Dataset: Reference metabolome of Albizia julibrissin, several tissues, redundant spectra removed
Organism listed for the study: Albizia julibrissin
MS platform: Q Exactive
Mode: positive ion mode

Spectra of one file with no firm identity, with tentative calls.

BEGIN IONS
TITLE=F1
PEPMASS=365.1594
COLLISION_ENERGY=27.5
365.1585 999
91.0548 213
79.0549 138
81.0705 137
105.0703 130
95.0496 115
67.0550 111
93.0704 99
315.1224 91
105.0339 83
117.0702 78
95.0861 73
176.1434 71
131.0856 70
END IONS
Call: Likely formula C19H24O7 ([M+H]+, ion C19H25O7+). (p = 0.84).
Peaks: 67.0550 = C5H7+; 79.0549 = C6H7+; 81.0705 = C6H9+; 91.0548 = C7H7+; 93.0704 = C7H9+; 95.0496 = C6H7O+; 95.0861 = C7H11+; 105.0339 = C7H5O+; 105.0703 = C8H9+; 117.0702 = C9H9+; 131.0856 = C10H11+; 315.1224 = C18H19O5+ loss of CH6O2; 365.1585 = precursor

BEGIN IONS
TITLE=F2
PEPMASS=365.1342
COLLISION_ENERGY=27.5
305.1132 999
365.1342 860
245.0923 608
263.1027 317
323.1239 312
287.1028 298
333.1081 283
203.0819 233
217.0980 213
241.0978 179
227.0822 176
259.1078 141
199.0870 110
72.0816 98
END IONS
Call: Likely formula C17H20N2O7 ([M+H]+, ion C17H21N2O7+). (p = 0.86).
Peaks: 72.0816 = C4H10N+; 199.0870 = C12H11N2O+ loss of C5H10O6; 203.0819 = C11H11N2O2+ loss of C6H10O5; 217.0980 = C12H13N2O2+ loss of C5H8O5; 227.0822 = C13H11N2O2+ loss of C4H10O5; 241.0978 = C14H13N2O2+ loss of C3H8O5; 245.0923 = C13H13N2O3+ loss of C4H8O4; 259.1078 = C14H15N2O3+ loss of C3H6O4; 263.1027 = C13H15N2O4+ loss of C4H6O3; 287.1028 = C15H15N2O4+ loss of C2H6O3; 305.1132 = C15H17N2O5+ loss of C2H4O2; 323.1239 = C15H19N2O6+ loss of C2H2O; 333.1081 = C16H17N2O6+ loss of CH4O; 365.1342 = precursor

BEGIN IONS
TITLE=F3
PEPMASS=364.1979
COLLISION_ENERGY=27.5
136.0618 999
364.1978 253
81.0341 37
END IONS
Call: Tentative composition C17H26N5O4+. (p = 0.66).
Peaks: 136.0618 = C5H6N5+; 364.1978 = precursor

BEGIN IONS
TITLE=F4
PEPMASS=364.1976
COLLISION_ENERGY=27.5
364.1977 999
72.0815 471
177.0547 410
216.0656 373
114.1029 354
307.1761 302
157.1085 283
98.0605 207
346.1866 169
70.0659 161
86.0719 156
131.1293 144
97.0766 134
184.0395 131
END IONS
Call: Likely formula C17H25N5O4 ([M+H]+, ion C17H26N5O4+). (p = 0.88).
Peaks: 70.0659 = C4H8N+; 72.0815 = C4H10N+; 86.0719 = C3H8N3+; 97.0766 = C5H9N2+; 98.0605 = C5H8NO+; 114.1029 = C5H12N3+; 131.1293 = C5H15N4+; 157.1085 = C6H13N4O+; 177.0547 = C10H9O3+ loss of C7H17N5O; 184.0395 = C11H6NO2+ loss of C6H20N4O2; 216.0656 = C12H10NO3+ loss of C5H16N4O; 307.1761 = C15H23N4O3+ loss of C2H3NO; 346.1866 = C17H24N5O3+ loss of H2O; 364.1977 = precursor

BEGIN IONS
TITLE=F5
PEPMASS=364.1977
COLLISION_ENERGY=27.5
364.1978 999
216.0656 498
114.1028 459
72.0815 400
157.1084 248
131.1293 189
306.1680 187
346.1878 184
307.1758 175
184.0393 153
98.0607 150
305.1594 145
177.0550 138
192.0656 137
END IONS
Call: Likely formula C17H25N5O4 ([M+H]+, ion C17H26N5O4+). (p = 0.88).
Peaks: 72.0815 = C4H10N+; 98.0607 = C5H8NO+; 114.1028 = C5H12N3+; 131.1293 = C5H15N4+; 157.1084 = C6H13N4O+; 177.0550 = C10H9O3+ loss of C7H17N5O; 184.0393 = C11H6NO2+ loss of C6H20N4O2; 192.0656 = C10H10NO3+ loss of C7H16N4O; 216.0656 = C12H10NO3+ loss of C5H16N4O; 306.1680 = C15H22N4O3+•; 307.1758 = C15H23N4O3+ loss of C2H3NO; 346.1878 = C17H24N5O3+ loss of H2O; 364.1978 = precursor

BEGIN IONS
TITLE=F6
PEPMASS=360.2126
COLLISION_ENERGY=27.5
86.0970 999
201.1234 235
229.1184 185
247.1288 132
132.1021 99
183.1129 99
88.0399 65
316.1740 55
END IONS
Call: [M+H]+ of C16H29N3O6; a weak lead is Leu-Asp-Ile, CCC(C)C(NC(=O)C(CC(=O)O)NC(=O)C(N)CC(C)C)C(=O)O or something close to it. (p = 0.51).
Peaks: 86.0970 = C5H12N+; 88.0399 = C3H6NO2+; 132.1021 = C6H14NO2+; 183.1129 = C9H15N2O2+ loss of C7H15NO4; 201.1234 = C9H17N2O3+ loss of C7H13NO3; 229.1184 = C10H17N2O4+ loss of C6H13NO2; 247.1288 = C10H19N2O5+ loss of C6H11NO
Candidates for C16H29N3O6 [M+H]+, with the chance of each: Ile-Asp-Ile, CCC(C)C(N)C(=O)NC(CC(=O)O)C(=O)NC(C(=O)O)C(C)CC, p=0.13; Leu-Asp-Ile, CCC(C)C(NC(=O)C(CC(=O)O)NC(=O)C(N)CC(C)C)C(=O)O, p=0.08; Ile-Asp-Leu, CCC(C)C(N)C(=O)NC(CC(=O)O)C(=O)NC(CC(C)C)C(=O)O, p=0.06; Leu-Asp-Leu, CC(C)CC(N)C(=O)NC(CC(=O)O)C(=O)NC(CC(C)C)C(=O)O, p=0.06; other, p=0.67

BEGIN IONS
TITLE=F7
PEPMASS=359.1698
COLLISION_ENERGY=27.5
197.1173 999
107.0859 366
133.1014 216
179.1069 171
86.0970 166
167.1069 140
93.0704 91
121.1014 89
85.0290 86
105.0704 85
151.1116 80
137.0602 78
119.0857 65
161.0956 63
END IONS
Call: Mass differences fit C6H10O5 to 197.1173, C6H12O6 to 179.1069. Fragments with one fitting formula: 167.1069 C10H15O2+, 151.1116 C10H15O+, 137.0602 C8H9O2+, 133.1014 C10H13+, 121.1014 C9H13+, 119.0857 C9H11+, 107.0859 C8H11+, 105.0704 C8H9+, 93.0704 C7H9+. No formula scored well. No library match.

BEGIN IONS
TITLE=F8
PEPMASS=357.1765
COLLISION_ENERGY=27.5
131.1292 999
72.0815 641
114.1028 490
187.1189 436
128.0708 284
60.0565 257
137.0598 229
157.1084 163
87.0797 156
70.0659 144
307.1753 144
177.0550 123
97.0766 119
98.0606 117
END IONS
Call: Fragments with one fitting formula: 157.1084 C6H13N4O+, 137.0598 C8H9O2+, 131.1292 C5H15N4+, 128.0708 C6H10NO2+, 114.1028 C5H12N3+, 98.0606 C5H8NO+, 97.0766 C5H9N2+. No formula scored well. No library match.

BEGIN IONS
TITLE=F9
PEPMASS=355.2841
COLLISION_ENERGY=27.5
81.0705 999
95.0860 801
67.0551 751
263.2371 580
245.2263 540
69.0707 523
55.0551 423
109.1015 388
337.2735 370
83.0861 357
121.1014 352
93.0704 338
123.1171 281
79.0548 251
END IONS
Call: Likely formula C21H38O4 ([M+H]+, ion C21H39O4+). (p = 0.97).
Peaks: 55.0551 = C4H7+; 67.0551 = C5H7+; 69.0707 = C5H9+; 79.0548 = C6H7+; 81.0705 = C6H9+; 83.0861 = C6H11+; 93.0704 = C7H9+; 95.0860 = C7H11+; 109.1015 = C8H13+; 121.1014 = C9H13+; 123.1171 = C9H15+; 245.2263 = C18H29+ loss of C3H10O4; 263.2371 = C18H31O+ loss of C3H8O3; 337.2735 = C21H37O3+ loss of H2O

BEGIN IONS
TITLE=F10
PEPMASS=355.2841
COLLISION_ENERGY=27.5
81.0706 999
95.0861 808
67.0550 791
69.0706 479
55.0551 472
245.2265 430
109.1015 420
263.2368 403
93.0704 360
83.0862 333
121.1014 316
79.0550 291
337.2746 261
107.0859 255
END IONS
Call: Likely formula C21H38O4 ([M+H]+, ion C21H39O4+). (p = 0.96).
Peaks: 55.0551 = C4H7+; 67.0550 = C5H7+; 69.0706 = C5H9+; 79.0550 = C6H7+; 81.0706 = C6H9+; 83.0862 = C6H11+; 93.0704 = C7H9+; 95.0861 = C7H11+; 107.0859 = C8H11+; 109.1015 = C8H13+; 121.1014 = C9H13+; 245.2265 = C18H29+ loss of C3H10O4; 263.2368 = C18H31O+ loss of C3H8O3; 337.2746 = C21H37O3+ loss of H2O

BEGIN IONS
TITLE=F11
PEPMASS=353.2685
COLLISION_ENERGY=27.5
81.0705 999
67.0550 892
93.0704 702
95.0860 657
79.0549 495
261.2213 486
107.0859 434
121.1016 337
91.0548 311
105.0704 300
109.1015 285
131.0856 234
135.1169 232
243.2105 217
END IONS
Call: Tentatively the lipid MG 18:3 (C21H36O4, [M+H]+). (p = 0.57).
Peaks: 67.0550 = C5H7+; 79.0549 = C6H7+; 81.0705 = C6H9+; 91.0548 = C7H7+; 93.0704 = C7H9+; 95.0860 = C7H11+; 105.0704 = C8H9+; 107.0859 = C8H11+; 109.1015 = C8H13+; 121.1016 = C9H13+; 131.0856 = C10H11+; 135.1169 = C10H15+; 243.2105 = C18H27+ loss of C3H10O4; 261.2213 = C18H29O+ loss of C3H8O3

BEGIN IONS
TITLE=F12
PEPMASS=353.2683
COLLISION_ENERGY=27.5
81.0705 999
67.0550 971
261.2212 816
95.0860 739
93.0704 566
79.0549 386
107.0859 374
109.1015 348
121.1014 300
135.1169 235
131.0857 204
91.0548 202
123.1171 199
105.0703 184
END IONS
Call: Tentatively the lipid MG 18:3 (C21H36O4, [M+H]+). (p = 0.57).
Peaks: 67.0550 = C5H7+; 79.0549 = C6H7+; 81.0705 = C6H9+; 91.0548 = C7H7+; 93.0704 = C7H9+; 95.0860 = C7H11+; 105.0703 = C8H9+; 107.0859 = C8H11+; 109.1015 = C8H13+; 121.1014 = C9H13+; 123.1171 = C9H15+; 131.0857 = C10H11+; 135.1169 = C10H15+; 261.2212 = C18H29O+ loss of C3H8O3

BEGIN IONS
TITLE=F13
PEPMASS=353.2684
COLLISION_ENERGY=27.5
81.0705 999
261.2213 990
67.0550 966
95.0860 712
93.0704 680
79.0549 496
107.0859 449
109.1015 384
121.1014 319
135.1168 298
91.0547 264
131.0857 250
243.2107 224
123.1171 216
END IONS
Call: Tentatively the lipid MG 18:3 (C21H36O4, [M+H]+). (p = 0.57).
Peaks: 67.0550 = C5H7+; 79.0549 = C6H7+; 81.0705 = C6H9+; 91.0547 = C7H7+; 93.0704 = C7H9+; 95.0860 = C7H11+; 107.0859 = C8H11+; 109.1015 = C8H13+; 121.1014 = C9H13+; 123.1171 = C9H15+; 131.0857 = C10H11+; 135.1168 = C10H15+; 243.2107 = C18H27+ loss of C3H10O4; 261.2213 = C18H29O+ loss of C3H8O3

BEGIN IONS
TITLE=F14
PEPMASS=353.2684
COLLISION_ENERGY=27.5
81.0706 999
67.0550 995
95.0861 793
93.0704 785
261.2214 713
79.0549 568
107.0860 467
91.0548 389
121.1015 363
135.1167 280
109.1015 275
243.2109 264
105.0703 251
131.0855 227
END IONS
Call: Tentatively the lipid MG 18:3 (C21H36O4, [M+H]+). (p = 0.57).
Peaks: 67.0550 = C5H7+; 79.0549 = C6H7+; 81.0706 = C6H9+; 91.0548 = C7H7+; 93.0704 = C7H9+; 95.0861 = C7H11+; 105.0703 = C8H9+; 107.0860 = C8H11+; 109.1015 = C8H13+; 121.1015 = C9H13+; 131.0855 = C10H11+; 135.1167 = C10H15+; 243.2109 = C18H27+ loss of C3H10O4; 261.2214 = C18H29O+ loss of C3H8O3

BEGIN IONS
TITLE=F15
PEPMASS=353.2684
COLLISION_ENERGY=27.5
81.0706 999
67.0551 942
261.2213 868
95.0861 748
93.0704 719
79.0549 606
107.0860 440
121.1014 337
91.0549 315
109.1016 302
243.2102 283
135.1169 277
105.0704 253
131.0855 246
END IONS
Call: Tentatively the lipid MG 18:3 (C21H36O4, [M+H]+). (p = 0.57).
Peaks: 67.0551 = C5H7+; 79.0549 = C6H7+; 81.0706 = C6H9+; 91.0549 = C7H7+; 93.0704 = C7H9+; 95.0861 = C7H11+; 105.0704 = C8H9+; 107.0860 = C8H11+; 109.1016 = C8H13+; 121.1014 = C9H13+; 131.0855 = C10H11+; 135.1169 = C10H15+; 243.2102 = C18H27+ loss of C3H10O4; 261.2213 = C18H29O+ loss of C3H8O3

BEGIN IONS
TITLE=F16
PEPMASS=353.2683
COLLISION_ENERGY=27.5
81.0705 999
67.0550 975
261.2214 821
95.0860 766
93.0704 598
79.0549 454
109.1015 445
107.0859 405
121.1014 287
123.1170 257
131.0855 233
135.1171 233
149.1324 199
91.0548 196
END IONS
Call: Tentatively the lipid MG 18:3 (C21H36O4, [M+H]+). (p = 0.57).
Peaks: 67.0550 = C5H7+; 79.0549 = C6H7+; 81.0705 = C6H9+; 91.0548 = C7H7+; 93.0704 = C7H9+; 95.0860 = C7H11+; 107.0859 = C8H11+; 109.1015 = C8H13+; 121.1014 = C9H13+; 123.1170 = C9H15+; 131.0855 = C10H11+; 135.1171 = C10H15+; 149.1324 = C11H17+; 261.2214 = C18H29O+ loss of C3H8O3

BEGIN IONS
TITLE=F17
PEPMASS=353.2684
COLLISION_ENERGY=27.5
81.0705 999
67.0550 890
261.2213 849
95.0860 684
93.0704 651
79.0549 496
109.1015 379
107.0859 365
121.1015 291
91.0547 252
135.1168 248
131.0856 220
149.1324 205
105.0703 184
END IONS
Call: Tentatively the lipid MG 18:3 (C21H36O4, [M+H]+). (p = 0.57).
Peaks: 67.0550 = C5H7+; 79.0549 = C6H7+; 81.0705 = C6H9+; 91.0547 = C7H7+; 93.0704 = C7H9+; 95.0860 = C7H11+; 105.0703 = C8H9+; 107.0859 = C8H11+; 109.1015 = C8H13+; 121.1015 = C9H13+; 131.0856 = C10H11+; 135.1168 = C10H15+; 149.1324 = C11H17+; 261.2213 = C18H29O+ loss of C3H8O3

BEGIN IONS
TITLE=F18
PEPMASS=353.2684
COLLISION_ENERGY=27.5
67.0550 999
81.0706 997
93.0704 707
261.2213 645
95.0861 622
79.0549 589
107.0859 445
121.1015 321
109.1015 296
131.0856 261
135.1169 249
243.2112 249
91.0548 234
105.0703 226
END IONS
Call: Tentatively the lipid MG 18:3 (C21H36O4, [M+H]+). (p = 0.57).
Peaks: 67.0550 = C5H7+; 79.0549 = C6H7+; 81.0706 = C6H9+; 91.0548 = C7H7+; 93.0704 = C7H9+; 95.0861 = C7H11+; 105.0703 = C8H9+; 107.0859 = C8H11+; 109.1015 = C8H13+; 121.1015 = C9H13+; 131.0856 = C10H11+; 135.1169 = C10H15+; 243.2112 = C18H27+ loss of C3H10O4; 261.2213 = C18H29O+ loss of C3H8O3

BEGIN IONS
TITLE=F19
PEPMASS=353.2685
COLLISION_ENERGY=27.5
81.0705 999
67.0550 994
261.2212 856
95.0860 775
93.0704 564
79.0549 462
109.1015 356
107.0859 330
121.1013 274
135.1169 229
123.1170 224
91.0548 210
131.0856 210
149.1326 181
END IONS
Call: Tentatively the lipid MG 18:3 (C21H36O4, [M+H]+). (p = 0.57).
Peaks: 67.0550 = C5H7+; 79.0549 = C6H7+; 81.0705 = C6H9+; 91.0548 = C7H7+; 93.0704 = C7H9+; 95.0860 = C7H11+; 107.0859 = C8H11+; 109.1015 = C8H13+; 121.1013 = C9H13+; 123.1170 = C9H15+; 131.0856 = C10H11+; 135.1169 = C10H15+; 149.1326 = C11H17+; 261.2212 = C18H29O+ loss of C3H8O3

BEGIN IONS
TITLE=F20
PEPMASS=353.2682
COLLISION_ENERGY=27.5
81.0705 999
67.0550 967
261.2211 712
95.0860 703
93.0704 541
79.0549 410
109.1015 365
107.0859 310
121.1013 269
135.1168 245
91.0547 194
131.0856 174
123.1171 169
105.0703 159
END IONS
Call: Tentatively the lipid MG 18:3 (C21H36O4, [M+H]+). (p = 0.57).
Peaks: 67.0550 = C5H7+; 79.0549 = C6H7+; 81.0705 = C6H9+; 91.0547 = C7H7+; 93.0704 = C7H9+; 95.0860 = C7H11+; 105.0703 = C8H9+; 107.0859 = C8H11+; 109.1015 = C8H13+; 121.1013 = C9H13+; 123.1171 = C9H15+; 131.0856 = C10H11+; 135.1168 = C10H15+; 261.2211 = C18H29O+ loss of C3H8O3

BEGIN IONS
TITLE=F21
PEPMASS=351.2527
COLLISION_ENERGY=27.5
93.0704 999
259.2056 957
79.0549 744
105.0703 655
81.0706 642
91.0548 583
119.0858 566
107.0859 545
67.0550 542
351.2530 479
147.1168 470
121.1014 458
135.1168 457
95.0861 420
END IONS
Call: Likely formula C21H34O4 ([M+H]+, ion C21H35O4+). (p = 0.93).
Peaks: 67.0550 = C5H7+; 79.0549 = C6H7+; 81.0706 = C6H9+; 91.0548 = C7H7+; 93.0704 = C7H9+; 95.0861 = C7H11+; 105.0703 = C8H9+; 107.0859 = C8H11+; 119.0858 = C9H11+; 121.1014 = C9H13+; 135.1168 = C10H15+; 147.1168 = C11H15+; 259.2056 = C18H27O+ loss of C3H8O3; 351.2530 = precursor

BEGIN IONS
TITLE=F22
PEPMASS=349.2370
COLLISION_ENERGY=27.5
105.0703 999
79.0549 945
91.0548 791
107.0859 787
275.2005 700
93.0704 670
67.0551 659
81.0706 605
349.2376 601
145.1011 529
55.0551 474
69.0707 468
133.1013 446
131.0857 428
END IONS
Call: Tentatively the lipid MG 18:4;O (C21H34O5, [M+H-H2O]+). (p = 0.57).
Peaks: 55.0551 = C4H7+; 67.0551 = C5H7+; 69.0707 = C5H9+; 79.0549 = C6H7+; 81.0706 = C6H9+; 91.0548 = C7H7+; 93.0704 = C7H9+; 105.0703 = C8H9+; 107.0859 = C8H11+; 131.0857 = C10H11+; 133.1013 = C10H13+; 145.1011 = C11H13+; 275.2005 = C18H27O2+ loss of C3H6O2; 349.2376 = precursor

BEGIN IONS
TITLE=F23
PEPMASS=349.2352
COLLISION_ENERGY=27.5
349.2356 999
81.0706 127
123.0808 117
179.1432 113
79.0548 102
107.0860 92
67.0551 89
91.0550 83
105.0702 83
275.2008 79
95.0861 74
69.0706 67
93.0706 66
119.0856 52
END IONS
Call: Tentative composition C19H34NaO4+. (p = 0.52).
Peaks: 67.0551 = C5H7+; 69.0706 = C5H9+; 79.0548 = C6H7+; 81.0706 = C6H9+; 91.0550 = C7H7+; 93.0706 = C7H9+; 95.0861 = C7H11+; 105.0702 = C8H9+; 107.0860 = C8H11+; 119.0856 = C9H11+; 123.0808 = C8H11O+; 179.1432 = C12H19O+ loss of C7H15NaO3; 275.2008 = C18H27O2+ loss of CH7NaO2; 349.2356 = precursor

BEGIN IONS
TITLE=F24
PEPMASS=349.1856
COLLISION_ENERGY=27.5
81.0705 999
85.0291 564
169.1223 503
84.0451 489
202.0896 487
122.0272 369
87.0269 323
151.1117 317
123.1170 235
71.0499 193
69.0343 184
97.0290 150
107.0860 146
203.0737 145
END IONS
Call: Mass differences fit C6H12O6 to 169.1223. Fragments with one fitting formula: 169.1223 C10H17O2+, 151.1117 C10H15O+, 123.1170 C9H15+, 107.0860 C8H11+, 97.0290 C5H5O2+. No formula scored well. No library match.

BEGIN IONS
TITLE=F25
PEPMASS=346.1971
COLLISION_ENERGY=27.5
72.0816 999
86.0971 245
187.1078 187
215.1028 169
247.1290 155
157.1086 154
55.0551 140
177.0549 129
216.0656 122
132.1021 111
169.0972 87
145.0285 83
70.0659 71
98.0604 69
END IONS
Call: Likely formula C15H27N3O6 ([M+H]+, ion C15H28N3O6+). (p = 0.83).
Peaks: 55.0551 = C4H7+; 70.0659 = C4H8N+; 72.0816 = C4H10N+; 86.0971 = C5H12N+; 98.0604 = C5H8NO+; 132.1021 = C6H14NO2+; 145.0285 = C9H5O2+; 169.0972 = C8H13N2O2+ loss of C7H15NO4; 177.0549 = C10H9O3+ loss of C5H19N3O3; 187.1078 = C8H15N2O3+ loss of C7H13NO3; 215.1028 = C9H15N2O4+ loss of C6H13NO2; 247.1290 = C10H19N2O5+ loss of C5H9NO
Candidates for C15H27N3O6 [M+H]+, with the chance of each: Val-Asp-Ile, CCC(C)C(NC(=O)C(CC(=O)O)NC(=O)C(N)C(C)C)C(=O)O, p=0.20; Val-Asp-Leu, CC(C)CC(NC(=O)C(CC(=O)O)NC(=O)C(N)C(C)C)C(=O)O, p=0.09; Asp-Val-Ile, CCC(C)C(NC(=O)C(NC(=O)C(N)CC(=O)O)C(C)C)C(=O)O, p=0.05; other, p=0.66

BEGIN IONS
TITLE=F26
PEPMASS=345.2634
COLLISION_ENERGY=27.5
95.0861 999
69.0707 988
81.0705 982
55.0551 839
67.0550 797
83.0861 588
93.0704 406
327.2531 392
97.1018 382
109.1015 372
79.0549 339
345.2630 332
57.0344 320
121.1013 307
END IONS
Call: Tentatively the lipid MG 16:1;O (C19H36O5, [M+H]+). (p = 0.65).
Peaks: 55.0551 = C4H7+; 57.0344 = C3H5O+; 67.0550 = C5H7+; 69.0707 = C5H9+; 79.0549 = C6H7+; 81.0705 = C6H9+; 83.0861 = C6H11+; 93.0704 = C7H9+; 95.0861 = C7H11+; 97.1018 = C7H13+; 109.1015 = C8H13+; 121.1013 = C9H13+; 327.2531 = C19H35O4+ loss of H2O; 345.2630 = precursor

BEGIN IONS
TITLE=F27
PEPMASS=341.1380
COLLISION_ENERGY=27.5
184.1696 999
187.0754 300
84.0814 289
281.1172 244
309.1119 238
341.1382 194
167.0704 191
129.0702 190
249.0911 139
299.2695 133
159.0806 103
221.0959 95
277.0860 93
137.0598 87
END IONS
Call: Mass differences fit CH4O to 309.1119, C2H4O2 to 281.1172. Fragments with one fitting formula: 167.0704 C9H11O3+, 137.0598 C8H9O2+, 129.0702 C10H9+. No formula scored well. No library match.

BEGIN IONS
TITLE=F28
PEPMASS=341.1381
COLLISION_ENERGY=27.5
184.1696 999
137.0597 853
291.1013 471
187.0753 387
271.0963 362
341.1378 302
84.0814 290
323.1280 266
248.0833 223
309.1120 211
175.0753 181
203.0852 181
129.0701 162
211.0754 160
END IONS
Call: Mass differences fit H2O to 323.1280, CH4O to 309.1120. Fragments with one fitting formula: 129.0701 C10H9+. No formula scored well. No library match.

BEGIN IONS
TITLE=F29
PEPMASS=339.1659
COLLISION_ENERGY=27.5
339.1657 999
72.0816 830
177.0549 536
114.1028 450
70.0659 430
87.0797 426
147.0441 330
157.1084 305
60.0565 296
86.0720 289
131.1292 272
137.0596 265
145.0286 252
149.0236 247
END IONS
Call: Tentative composition C15H23N4O5+. (p = 0.63).
Peaks: 70.0659 = C4H8N+; 72.0816 = C4H10N+; 86.0720 = C3H8N3+; 87.0797 = C5H11O+; 114.1028 = C5H12N3+; 131.1292 = C5H15N4+; 137.0596 = C8H9O2+; 145.0286 = C9H5O2+ loss of C6H18N4O3; 147.0441 = C9H7O2+ loss of C6H16N4O3; 149.0236 = C8H5O3+ loss of C7H18N4O2; 157.1084 = C6H13N4O+ loss of C9H10O4; 177.0549 = C10H9O3+ loss of C5H14N4O2; 339.1657 = precursor
